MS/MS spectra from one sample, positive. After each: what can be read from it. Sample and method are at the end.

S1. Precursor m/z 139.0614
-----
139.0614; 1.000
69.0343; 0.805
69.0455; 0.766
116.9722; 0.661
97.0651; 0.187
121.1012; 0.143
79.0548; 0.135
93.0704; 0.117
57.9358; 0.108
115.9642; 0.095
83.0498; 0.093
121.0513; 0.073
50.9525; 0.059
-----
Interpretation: By mass alone: 121.0513 C5H5N4+, 97.0651 C6H9O+, 93.0704 C7H9+, 79.0548 C6H7+. It comes off at 1128 s.

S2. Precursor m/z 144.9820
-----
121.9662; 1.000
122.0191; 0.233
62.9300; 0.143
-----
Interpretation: Likely inorganic or metal-containing ion. It comes off at 1124 s.

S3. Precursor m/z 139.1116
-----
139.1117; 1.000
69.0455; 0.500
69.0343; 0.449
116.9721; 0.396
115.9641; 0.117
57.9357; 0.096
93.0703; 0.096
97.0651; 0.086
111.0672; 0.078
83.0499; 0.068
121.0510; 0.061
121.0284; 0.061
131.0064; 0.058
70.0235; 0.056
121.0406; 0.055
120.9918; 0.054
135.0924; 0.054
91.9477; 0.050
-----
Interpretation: Composition C9H15O+; not identified further. It comes off at 1128 s.

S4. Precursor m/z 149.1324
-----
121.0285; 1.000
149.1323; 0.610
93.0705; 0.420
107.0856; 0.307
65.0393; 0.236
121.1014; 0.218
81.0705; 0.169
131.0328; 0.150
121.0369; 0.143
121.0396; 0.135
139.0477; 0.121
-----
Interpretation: Composition C11H17+; not identified further. It comes off at 1128 s.

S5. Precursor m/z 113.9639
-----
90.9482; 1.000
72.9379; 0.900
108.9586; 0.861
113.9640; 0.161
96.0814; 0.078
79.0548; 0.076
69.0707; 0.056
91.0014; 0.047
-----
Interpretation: Likely iron adduct ion: FeC2H4NO+. It comes off at 1134 s.

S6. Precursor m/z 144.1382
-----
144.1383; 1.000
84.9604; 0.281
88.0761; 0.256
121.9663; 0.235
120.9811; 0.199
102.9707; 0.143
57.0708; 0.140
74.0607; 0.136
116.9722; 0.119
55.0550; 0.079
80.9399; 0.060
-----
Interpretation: Likely formula C8H17NO ([M+H]+, ion C8H18NO+). It comes off at 1128 s.

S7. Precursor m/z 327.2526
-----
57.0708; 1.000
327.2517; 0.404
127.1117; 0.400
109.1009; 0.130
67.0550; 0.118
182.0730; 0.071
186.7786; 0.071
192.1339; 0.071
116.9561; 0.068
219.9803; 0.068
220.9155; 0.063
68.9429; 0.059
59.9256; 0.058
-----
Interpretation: Ion formula probably C19H35O4+. It comes off at 1129 s.
Peak assignments: 57.0708 C4H9+ | 67.0550 C5H7+ | 109.1009 C8H13+ | 127.1117 C8H15O+ | 327.2517 C19H35O4+ precursor

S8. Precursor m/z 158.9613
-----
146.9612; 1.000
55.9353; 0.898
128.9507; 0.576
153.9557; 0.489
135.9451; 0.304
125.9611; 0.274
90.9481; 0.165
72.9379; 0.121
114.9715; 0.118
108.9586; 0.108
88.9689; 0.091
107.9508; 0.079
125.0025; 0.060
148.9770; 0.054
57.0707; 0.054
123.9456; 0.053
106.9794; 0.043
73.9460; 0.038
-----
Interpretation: Likely inorganic or metal-containing ion. It comes off at 1136 s.

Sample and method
MS platform: Q Exactive
Method: iterative inclusion list acquisition
Material: sewage sludge
Project: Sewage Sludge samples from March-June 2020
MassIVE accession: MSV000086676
